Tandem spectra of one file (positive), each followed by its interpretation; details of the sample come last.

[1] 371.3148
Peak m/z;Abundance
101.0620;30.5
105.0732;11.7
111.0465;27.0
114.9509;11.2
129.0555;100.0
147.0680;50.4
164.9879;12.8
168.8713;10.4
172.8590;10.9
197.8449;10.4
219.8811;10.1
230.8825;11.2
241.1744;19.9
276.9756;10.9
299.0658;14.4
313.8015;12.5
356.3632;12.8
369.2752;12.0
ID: Best ion formula, uncertain: C22H43O4+. Much of the strong signal is not assigned to this ion. Retention 14.1 min.

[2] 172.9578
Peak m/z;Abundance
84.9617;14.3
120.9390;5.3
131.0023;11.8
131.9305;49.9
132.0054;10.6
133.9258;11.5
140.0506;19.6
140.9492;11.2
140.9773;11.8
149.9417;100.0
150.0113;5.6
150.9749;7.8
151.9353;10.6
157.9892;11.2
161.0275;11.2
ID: Reads as inorganic or metal-containing ion. Retention 9.9 min.

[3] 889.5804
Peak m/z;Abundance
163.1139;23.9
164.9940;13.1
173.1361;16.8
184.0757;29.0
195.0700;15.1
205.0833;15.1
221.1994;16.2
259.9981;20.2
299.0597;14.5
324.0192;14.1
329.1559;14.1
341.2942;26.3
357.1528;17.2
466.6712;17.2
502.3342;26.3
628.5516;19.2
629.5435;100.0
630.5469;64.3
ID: Best ion formula, uncertain: C47H86O13P+. This scan alone may not settle the call. Retention 11.2 min.

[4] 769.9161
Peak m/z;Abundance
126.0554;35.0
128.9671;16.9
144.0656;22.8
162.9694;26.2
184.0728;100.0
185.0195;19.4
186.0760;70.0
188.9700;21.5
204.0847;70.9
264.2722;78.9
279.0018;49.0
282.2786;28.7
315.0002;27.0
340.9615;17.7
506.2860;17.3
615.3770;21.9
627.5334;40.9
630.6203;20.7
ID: Unknown. Retention 13.3 min.

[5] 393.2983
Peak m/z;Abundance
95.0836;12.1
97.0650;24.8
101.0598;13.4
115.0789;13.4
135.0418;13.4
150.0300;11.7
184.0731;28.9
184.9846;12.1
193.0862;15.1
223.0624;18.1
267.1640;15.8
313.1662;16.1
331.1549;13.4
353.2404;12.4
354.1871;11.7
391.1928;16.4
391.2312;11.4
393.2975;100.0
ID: Unassigned. Retention 12.2 min.

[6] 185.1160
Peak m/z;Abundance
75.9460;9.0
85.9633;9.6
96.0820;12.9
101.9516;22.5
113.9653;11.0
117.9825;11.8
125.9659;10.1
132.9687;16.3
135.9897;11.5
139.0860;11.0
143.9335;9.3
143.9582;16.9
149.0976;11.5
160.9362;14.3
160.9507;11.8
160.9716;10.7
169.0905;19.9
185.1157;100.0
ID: Best ion formula, uncertain: C10H17O3+. The call may need more than this one scan. Much of the strong signal is not assigned to this ion. Retention 10.3 min.

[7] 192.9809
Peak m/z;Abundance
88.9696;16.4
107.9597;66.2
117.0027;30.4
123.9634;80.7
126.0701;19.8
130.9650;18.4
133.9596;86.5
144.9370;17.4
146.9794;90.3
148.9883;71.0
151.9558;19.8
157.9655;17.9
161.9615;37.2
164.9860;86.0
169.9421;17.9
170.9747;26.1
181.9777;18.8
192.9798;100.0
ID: Reads as inorganic or metal-containing ion. Retention 14.7 min.

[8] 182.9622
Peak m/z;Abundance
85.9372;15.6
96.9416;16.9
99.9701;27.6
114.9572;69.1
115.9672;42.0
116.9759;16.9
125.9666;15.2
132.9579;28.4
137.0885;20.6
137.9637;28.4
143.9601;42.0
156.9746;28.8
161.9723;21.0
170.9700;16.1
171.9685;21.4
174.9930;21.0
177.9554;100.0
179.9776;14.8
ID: Reads as inorganic or metal-containing ion. Retention 12.7 min.

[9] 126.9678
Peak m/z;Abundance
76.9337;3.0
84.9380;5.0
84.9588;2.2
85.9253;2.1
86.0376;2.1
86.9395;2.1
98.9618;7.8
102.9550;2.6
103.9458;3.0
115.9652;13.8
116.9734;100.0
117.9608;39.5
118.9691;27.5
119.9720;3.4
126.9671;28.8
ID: Reads as inorganic or metal-containing ion. Retention 13.2 min.

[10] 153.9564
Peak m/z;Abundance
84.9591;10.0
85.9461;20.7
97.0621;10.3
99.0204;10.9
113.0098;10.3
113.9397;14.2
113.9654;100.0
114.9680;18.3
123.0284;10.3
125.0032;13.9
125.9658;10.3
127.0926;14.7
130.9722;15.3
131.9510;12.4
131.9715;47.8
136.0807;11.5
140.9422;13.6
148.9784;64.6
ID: Reads as inorganic or metal-containing ion. Retention 13.9 min.

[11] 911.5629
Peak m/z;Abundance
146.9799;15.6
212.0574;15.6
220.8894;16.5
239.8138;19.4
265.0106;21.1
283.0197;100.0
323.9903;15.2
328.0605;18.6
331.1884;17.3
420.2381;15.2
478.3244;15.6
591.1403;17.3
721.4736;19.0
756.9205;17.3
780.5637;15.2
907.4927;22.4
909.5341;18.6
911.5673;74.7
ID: Likely the lipid PI 38:3 (C47H85O13P, [M+Na]+). Retention 11.3 min.

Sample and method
Acquired on: maXis 4G
Run type: blank
Dataset: Nobel twin study blood plasma
Keywords: blood, serum, twins, NAFLD, Cirrhosis
